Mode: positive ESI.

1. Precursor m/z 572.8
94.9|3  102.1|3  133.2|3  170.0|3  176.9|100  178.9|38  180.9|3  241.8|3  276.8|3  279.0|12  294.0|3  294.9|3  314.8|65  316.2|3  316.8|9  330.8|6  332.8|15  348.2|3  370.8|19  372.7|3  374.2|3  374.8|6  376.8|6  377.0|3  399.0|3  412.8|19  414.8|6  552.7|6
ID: Reads as inorganic or metal-containing ion. A better scan would help confirm this. (p = 0.69). RT 305 s.

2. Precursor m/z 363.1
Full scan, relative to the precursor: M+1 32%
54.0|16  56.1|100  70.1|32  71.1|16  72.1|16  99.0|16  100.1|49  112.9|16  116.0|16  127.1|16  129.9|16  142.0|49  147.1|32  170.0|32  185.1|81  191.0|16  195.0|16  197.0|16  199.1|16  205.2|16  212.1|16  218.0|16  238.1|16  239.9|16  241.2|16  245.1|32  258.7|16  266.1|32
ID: Tentatively Marbofloxacin, CN1CCN(c2c(F)cc3c(=O)c(C(=O)O)cn4c3c2OCN4C)CC1 (C17H19FN4O4, [M+H]+). (p = 0.52). RT 358 s.

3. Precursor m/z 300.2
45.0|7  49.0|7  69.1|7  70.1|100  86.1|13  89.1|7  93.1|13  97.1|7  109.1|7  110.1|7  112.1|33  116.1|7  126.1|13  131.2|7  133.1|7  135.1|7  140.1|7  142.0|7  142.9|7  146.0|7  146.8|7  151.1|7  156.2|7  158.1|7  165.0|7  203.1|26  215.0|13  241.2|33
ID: Ion formula probably C16H30NO4+. This spectrum alone may not be enough to confirm it. RT 398 s.

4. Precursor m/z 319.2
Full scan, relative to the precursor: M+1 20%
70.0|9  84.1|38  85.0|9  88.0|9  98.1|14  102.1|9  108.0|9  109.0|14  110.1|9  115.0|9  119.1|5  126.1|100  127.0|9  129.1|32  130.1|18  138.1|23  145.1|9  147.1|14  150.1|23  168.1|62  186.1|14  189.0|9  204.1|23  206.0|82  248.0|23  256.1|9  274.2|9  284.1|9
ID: Ion formula probably C16H23N4O3+. This spectrum alone may not be enough to confirm it. RT 431 s.

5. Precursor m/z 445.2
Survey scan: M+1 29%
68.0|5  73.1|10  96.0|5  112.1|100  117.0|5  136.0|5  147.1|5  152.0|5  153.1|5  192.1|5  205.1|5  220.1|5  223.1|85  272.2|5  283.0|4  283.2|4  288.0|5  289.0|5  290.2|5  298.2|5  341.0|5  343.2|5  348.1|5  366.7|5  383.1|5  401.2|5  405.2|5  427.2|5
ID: Ion formula probably C23H26FN2O6+. (p = 0.57). RT 442 s.

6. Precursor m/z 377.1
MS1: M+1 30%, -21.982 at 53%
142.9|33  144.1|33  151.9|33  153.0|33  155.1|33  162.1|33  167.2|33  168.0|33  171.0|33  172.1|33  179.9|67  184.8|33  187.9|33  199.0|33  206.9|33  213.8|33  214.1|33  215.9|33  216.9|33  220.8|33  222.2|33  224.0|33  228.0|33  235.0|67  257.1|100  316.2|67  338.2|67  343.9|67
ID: Ion formula probably C20H18NaO6+. RT 576 s.

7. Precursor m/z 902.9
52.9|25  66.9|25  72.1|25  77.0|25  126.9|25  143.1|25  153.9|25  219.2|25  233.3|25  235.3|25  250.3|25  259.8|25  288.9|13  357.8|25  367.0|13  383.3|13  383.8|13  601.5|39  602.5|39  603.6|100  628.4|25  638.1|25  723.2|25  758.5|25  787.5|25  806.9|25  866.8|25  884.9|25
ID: Ion formula probably C58H112NO5+. RT 580 s.

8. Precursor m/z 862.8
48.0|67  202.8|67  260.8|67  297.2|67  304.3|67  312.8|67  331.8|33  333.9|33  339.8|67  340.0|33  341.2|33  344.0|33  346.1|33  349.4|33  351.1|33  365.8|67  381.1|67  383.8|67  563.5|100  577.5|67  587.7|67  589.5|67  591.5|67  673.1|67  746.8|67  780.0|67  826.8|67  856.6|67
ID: Ion formula probably C55H108NO5+. RT 585 s.

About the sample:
Organism: Homo sapiens
MS platform: ABI Sciex 6600 TripleTOF
Strain: MCF-7
Genotype: wild type
Material: breast cancer cells
Run details: chromatography: Reversed phase; ACQUITY UPLC BEH Amide (100 x 2.1mm,1.7um)
Project: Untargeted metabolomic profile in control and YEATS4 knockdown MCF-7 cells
